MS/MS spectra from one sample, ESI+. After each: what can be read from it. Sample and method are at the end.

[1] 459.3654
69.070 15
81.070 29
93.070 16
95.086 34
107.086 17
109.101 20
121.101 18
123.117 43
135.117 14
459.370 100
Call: Candidate ion formulas, none certain: C30H51OS+ (84% of fragment height). Assuming C30H51OS+: peaks explained: 135.117 C10H15+, 123.117 C9H15+, 121.101 C9H13+, 109.101 C8H13+, 107.086 C8H11+, 95.086 C7H11+, 93.070 C7H9+, 81.070 C6H9+, 69.070 C5H9+. Observed at 9.0 min.

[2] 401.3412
69.071 10 C5H9+
81.070 22 C6H9+
93.070 8 C7H9+
95.086 26 C7H11+
107.086 9 C8H11+
109.101 9 C8H13+
175.112 7 C12H15O+
365.320 7 C27H41+
383.329 11
401.341 100 precursor
Call: C27H45O2+; most likely C27H44O2 as [M+H]+. No structure assigned. Confidence 0.82. Observed at 8.8 min.
Chance of each structure for C27H44O2 [M+H]+: 5alpha-Cholestane-3,6-dione, CC(C)CCCC(C)C1CCC2C3CC(=O)C4CC(=O)CCC4(C)C3CCC12C (14%); CC(C)CCCC(C)C1CCC2C3CCC4(O)C(=O)C=CCC4(C)C3CCC12C (7%); CC(C)CCCC(C)C1CCC2C3C(C=O)=C4CC(O)CCC4(C)C3CCC12C (4%); alfacalcidol, C=C1C(=CC=C2CCCC3(C)C2CCC3C(C)CCCC(C)C)CC(O)CC1O (4%); CC(C)CCCC(C)C1CCC2C3CCC45OC4C(=O)CCC5(C)C3CCC12C (3%); something else (68%)

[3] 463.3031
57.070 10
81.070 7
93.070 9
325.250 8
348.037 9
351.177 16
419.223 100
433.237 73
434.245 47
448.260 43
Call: By mass alone: 93.070 C7H9+, 81.070 C6H9+, 57.070 C4H9+. Observed at 8.9 min.

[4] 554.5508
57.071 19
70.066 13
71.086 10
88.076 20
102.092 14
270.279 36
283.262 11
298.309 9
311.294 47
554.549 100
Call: Ion formula C35H72NO3+; adduct and structure open. Observed at 9.1 min.

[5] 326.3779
57.071 7 C4H9+
58.066 2 C3H8N+
71.086 1 C5H11+
88.076 1
140.894 1
186.221 10 C12H28N+
250.101 1
256.263 2
321.827 1
326.378 100 precursor
Call: [M]+ of C22H48N; probably Didecyl-dimethylammonium, CCCCCCCCCC[N+](C)(C)CCCCCCCCCC or a near isomer. Confidence 0.79. Observed at 8.9 min.
Chance of each structure for C22H48N [M]+: Didecyl-dimethylammonium, CCCCCCCCCC[N+](C)(C)CCCCCCCCCC (47%); something else (53%)

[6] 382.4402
57.071 10 C4H9+
58.066 3 C3H8N+
60.081 1 C3H10N+
69.070 1 C5H9+
71.086 4 C5H11+
81.070 2
171.063 1
214.253 6 C14H32N+
294.100 1
382.440 100 precursor
Call: C26H56N+; most likely C26H56N as [M]+. No structure assigned. Confidence 0.85. Observed at 9.0 min.
Chance of each structure for C26H56N [M]+: Didodecyl-dimethylammonium, CCCCCCCCCCCC[N+](C)(C)CCCCCCCCCCCC (30%); something else (70%)

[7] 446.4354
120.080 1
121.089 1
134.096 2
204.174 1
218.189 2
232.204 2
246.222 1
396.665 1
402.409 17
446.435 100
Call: Ion formula probably C30H56NO+. Observed at 8.5 min.

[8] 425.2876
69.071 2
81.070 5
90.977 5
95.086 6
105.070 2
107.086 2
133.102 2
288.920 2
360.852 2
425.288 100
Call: By mass alone: 133.102 C10H13+, 107.086 C8H11+, 105.070 C8H9+, 95.086 C7H11+, 81.070 C6H9+. Observed at 8.1 min.

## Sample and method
Mass spectrometer: Q Exactive Plus
State: CA
Setting: city: Ladera Ranch
Material: backyard soil
Method: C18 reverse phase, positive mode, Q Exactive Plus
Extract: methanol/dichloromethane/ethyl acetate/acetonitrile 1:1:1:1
Data set: Universtiy of Oklahoma USA soils 2019
Tags: soil, citizen science
